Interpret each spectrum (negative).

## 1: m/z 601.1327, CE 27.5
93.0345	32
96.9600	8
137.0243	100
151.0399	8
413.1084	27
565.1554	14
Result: Likely formula C26H31ClO14 ([M-H]-, ion C26H30ClO14-).
Peaks:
- m/z 151.0399 C8H7O3-
- m/z 137.0243 C7H5O3-
- m/z 93.0345 C6H5O-

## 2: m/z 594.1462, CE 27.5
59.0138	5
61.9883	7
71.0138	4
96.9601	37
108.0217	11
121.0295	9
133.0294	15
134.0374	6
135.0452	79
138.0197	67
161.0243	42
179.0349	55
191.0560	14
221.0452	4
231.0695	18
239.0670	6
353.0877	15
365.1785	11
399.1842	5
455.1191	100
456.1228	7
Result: Best ion formula, uncertain: C26H28NO15-.
Peaks:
- m/z 455.1191 C20H23O12-
- m/z 353.0877 C16H17O9-
- m/z 231.0695 C16H9NO-•
- m/z 221.0452 C11H9O5-
- m/z 191.0560 C7H11O6-
- m/z 179.0349 C9H7O4-
- m/z 161.0243 C9H5O3-
- m/z 138.0197 C6H4NO3-
- m/z 135.0452 C8H7O2-
- m/z 133.0294 C8H5O2-
- m/z 121.0295 C7H5O2-
- m/z 108.0217 C6H4O2-•
- m/z 71.0138 C3H3O2-
- m/z 59.0138 C2H3O2-

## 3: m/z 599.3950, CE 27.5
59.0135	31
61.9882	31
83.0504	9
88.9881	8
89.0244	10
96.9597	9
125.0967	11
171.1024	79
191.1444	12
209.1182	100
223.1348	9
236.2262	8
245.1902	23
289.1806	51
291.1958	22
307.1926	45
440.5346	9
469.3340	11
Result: Low-mass fragments fit 89.0244 C3H5O3-, 83.0504 C5H7O-, 59.0135 C2H3O2-.

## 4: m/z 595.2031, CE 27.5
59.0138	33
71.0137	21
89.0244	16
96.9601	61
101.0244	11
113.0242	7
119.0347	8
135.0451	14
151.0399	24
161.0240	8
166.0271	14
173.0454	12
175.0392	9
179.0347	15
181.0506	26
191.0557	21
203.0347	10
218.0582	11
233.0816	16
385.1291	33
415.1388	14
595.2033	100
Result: Likely formula C28H36O14 ([M-H]-, ion C28H35O14-). Likely class: Lignan glycosides.
Peaks:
- m/z 595.2033 C28H35O14- precursor
- m/z 385.1291 C21H21O7-
- m/z 233.0816 C13H13O4-
- m/z 218.0582 C12H10O4-•
- m/z 203.0347 C11H7O4-
- m/z 191.0557 C7H11O6-
- m/z 181.0506 C9H9O4-
- m/z 179.0347 C9H7O4-
- m/z 173.0454 C7H9O5-
- m/z 166.0271 C8H6O4-•
- m/z 161.0240 C9H5O3-
- m/z 151.0399 C8H7O3-
- m/z 135.0451 C8H7O2-
- m/z 119.0347 C4H7O4-
- m/z 113.0242 C5H5O3-
- m/z 101.0244 C4H5O3-
- m/z 89.0244 C3H5O3-
- m/z 71.0137 C3H3O2-
- m/z 59.0138 C2H3O2-

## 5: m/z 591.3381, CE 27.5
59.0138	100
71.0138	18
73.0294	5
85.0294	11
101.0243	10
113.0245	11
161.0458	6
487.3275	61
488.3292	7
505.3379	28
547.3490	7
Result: Likely formula C29H52O12 ([M-H]-, ion C29H51O12-).
Peaks:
- m/z 547.3490 C28H51O10- (CO2 lost)
- m/z 505.3379 C26H49O9- (C3H2O3 lost)
- m/z 487.3275 C26H47O8-
- m/z 161.0458 C6H9O5-
- m/z 113.0245 C5H5O3-
- m/z 101.0243 C4H5O3-
- m/z 85.0294 C4H5O2-
- m/z 73.0294 C3H5O2-
- m/z 71.0138 C3H3O2-
- m/z 59.0138 C2H3O2-

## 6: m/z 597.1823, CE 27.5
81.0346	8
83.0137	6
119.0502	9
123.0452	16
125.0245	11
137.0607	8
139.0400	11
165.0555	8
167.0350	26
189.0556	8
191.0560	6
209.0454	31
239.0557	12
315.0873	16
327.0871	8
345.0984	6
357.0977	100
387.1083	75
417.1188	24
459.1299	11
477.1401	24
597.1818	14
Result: Tentatively Phloretin + C-Hex, C-Hex, O=C(CCc1ccc(O)cc1)c1c(O)c(C2OC(CO)C(O)C(O)C2O)c(O)c(C2OC(CO)C(O)C(O)C2O)c1O (C27H34O15, [M-H]-).
Peaks:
- m/z 597.1818 C27H33O15- precursor
- m/z 477.1401 C23H25O11-
- m/z 459.1299 C23H23O10-
- m/z 417.1188 C21H21O9-
- m/z 387.1083 C20H19O8-
- m/z 357.0977 C19H17O7-
- m/z 345.0984 C18H17O7-
- m/z 327.0871 C18H15O6-
- m/z 315.0873 C17H15O6-
- m/z 239.0557 C11H11O6-
- m/z 209.0454 C10H9O5-
- m/z 191.0560 C7H11O6-
- m/z 189.0556 C11H9O3-
- m/z 167.0350 C8H7O4-
- m/z 165.0555 C9H9O3-
- m/z 139.0400 C7H7O3-
- m/z 137.0607 C8H9O2-
- m/z 125.0245 C6H5O3-
- m/z 123.0452 C7H7O2-
- m/z 119.0502 C8H7O-
- m/z 83.0137 C4H3O2-
- m/z 81.0346 C5H5O-
Structure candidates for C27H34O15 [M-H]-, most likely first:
- Phloretin + C-Hex, C-Hex, O=C(CCc1ccc(O)cc1)c1c(O)c(C2OC(CO)C(O)C(O)C2O)c(O)c(C2OC(CO)C(O)C(O)C2O)c1O, p=0.53
- not listed, p=0.47

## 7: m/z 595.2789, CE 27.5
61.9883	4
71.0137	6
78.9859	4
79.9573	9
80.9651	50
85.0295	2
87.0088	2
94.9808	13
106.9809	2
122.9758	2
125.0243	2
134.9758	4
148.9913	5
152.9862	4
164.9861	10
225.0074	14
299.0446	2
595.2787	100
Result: Tentatively the lipid SQMG 18:2;O (C27H48O12S, [M-H]-).
Peaks:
- m/z 595.2787 C27H47O12S- precursor
- m/z 299.0446 C9H15O9S-
- m/z 225.0074 C6H9O7S-
- m/z 164.9861 C4H5O5S-
- m/z 152.9862 C3H5O5S-
- m/z 148.9913 C4H5O4S-
- m/z 134.9758 C3H3O4S-
- m/z 125.0243 C6H5O3-
- m/z 122.9758 C2H3O4S-
- m/z 106.9809 C2H3O3S-
- m/z 94.9808 CH3O3S-
- m/z 87.0088 C3H3O3-
- m/z 85.0295 C4H5O2-
- m/z 80.9651 HO3S-
- m/z 78.9859 CH3O2S-
- m/z 71.0137 C3H3O2-

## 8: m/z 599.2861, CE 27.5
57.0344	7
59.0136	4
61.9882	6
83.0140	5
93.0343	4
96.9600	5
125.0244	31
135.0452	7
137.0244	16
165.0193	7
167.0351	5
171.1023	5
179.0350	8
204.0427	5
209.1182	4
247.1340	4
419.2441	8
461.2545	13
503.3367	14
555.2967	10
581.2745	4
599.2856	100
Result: Best ion formula, uncertain: C33H43O10-.
Peaks:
- m/z 599.2856 C33H43O10- precursor
- m/z 555.2967 C32H43O8- (CO2 lost)
- m/z 461.2545 C26H37O7-
- m/z 419.2441 C24H35O6-
- m/z 247.1340 C15H19O3-
- m/z 209.1182 C12H17O3-
- m/z 204.0427 C11H8O4-•
- m/z 179.0350 C9H7O4-
- m/z 171.1023 C9H15O3-
- m/z 167.0351 C8H7O4-
- m/z 165.0193 C8H5O4-
- m/z 137.0244 C7H5O3-
- m/z 135.0452 C8H7O2-
- m/z 125.0244 C6H5O3-
- m/z 93.0343 C6H5O-
- m/z 83.0140 C4H3O2-
- m/z 59.0136 C2H3O2-
- m/z 57.0344 C3H5O-

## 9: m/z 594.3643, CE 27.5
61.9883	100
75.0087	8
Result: Best ion formula, uncertain: C32H52NO9-.
Peaks:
- m/z 75.0087 C2H3O3-

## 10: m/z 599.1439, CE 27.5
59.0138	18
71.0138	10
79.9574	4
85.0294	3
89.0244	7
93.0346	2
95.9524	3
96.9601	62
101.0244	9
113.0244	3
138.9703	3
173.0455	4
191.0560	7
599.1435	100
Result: Likely formula C26H32O14S ([M-H]-, ion C26H31O14S-).
Peaks:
- m/z 599.1435 C26H31O14S- precursor
- m/z 191.0560 C7H11O6-
- m/z 173.0455 C7H9O5-
- m/z 138.9703 C2H3O5S-
- m/z 113.0244 C5H5O3-
- m/z 101.0244 C4H5O3-
- m/z 96.9601 HO4S-
- m/z 93.0346 C6H5O-
- m/z 89.0244 C3H5O3-
- m/z 85.0294 C4H5O2-
- m/z 71.0138 C3H3O2-
- m/z 59.0138 C2H3O2-

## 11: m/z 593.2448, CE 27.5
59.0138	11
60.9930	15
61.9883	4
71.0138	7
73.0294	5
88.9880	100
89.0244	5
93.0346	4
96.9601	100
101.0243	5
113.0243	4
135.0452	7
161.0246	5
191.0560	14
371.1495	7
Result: Low-mass fragments fit 73.0294 C3H5O2-, 71.0138 C3H3O2-, 59.0138 C2H3O2-.

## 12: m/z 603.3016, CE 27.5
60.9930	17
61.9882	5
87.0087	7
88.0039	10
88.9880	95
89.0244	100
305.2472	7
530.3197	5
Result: Low-mass fragments fit 89.0244 C3H5O3-, 87.0087 C3H3O3-. Often a marker: 89.0244 (lactate); isomers are possible.

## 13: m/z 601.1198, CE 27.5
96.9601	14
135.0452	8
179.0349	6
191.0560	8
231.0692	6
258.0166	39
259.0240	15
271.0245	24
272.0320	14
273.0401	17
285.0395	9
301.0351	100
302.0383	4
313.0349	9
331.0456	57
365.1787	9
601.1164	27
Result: Likely formula C28H26O15 ([M-H]-, ion C28H25O15-).
Peaks:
- m/z 601.1164 C28H25O15- precursor
- m/z 331.0456 C16H11O8-
- m/z 313.0349 C16H9O7-
- m/z 301.0351 C15H9O7-
- m/z 273.0401 C14H9O6-
- m/z 191.0560 C7H11O6-
- m/z 179.0349 C9H7O4-
- m/z 135.0452 C8H7O2-
Structure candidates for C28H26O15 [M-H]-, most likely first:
- COc1cc(C(=O)OCC2OC(c3c(O)cc4oc5cc(O)c(O)cc5c(=O)c4c3O)C(O)C(O)C2O)cc(OC)c1O (in silico), p=0.09
- COc1cc(C(=O)OCC2OC(c3c(O)cc(O)c4c(=O)c5cc(O)c(O)cc5oc34)C(O)C(O)C2O)cc(OC)c1O (in silico), p=0.04
- not listed, p=0.87

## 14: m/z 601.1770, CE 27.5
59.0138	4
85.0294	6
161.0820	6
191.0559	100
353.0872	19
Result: Best ion formula, uncertain: C26H33O16-.
Peaks:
- m/z 191.0559 C7H11O6-
- m/z 161.0820 C7H13O4-
- m/z 85.0294 C4H5O2-
- m/z 59.0138 C2H3O2-

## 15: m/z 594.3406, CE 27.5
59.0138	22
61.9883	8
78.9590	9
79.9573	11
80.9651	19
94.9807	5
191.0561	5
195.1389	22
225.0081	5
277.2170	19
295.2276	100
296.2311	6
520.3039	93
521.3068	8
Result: Tentatively the lipid LPC 18:2;O (C26H50NO8P, [M+CH3COO]-).
Peaks:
- m/z 520.3039 C25H47NO8P- (C3H6O2 lost)
- m/z 295.2276 C18H31O3-
- m/z 277.2170 C18H29O2-
- m/z 195.1389 C12H19O2-
- m/z 191.0561 C7H11O6-
- m/z 78.9590 O3P-
- m/z 59.0138 C2H3O2-

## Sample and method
Organism listed for the study: Coffea arabica
Mass spectrometer: Q Exactive
Project: Reference metabolome of Coffea arabica, several tissues, redundant spectra removed
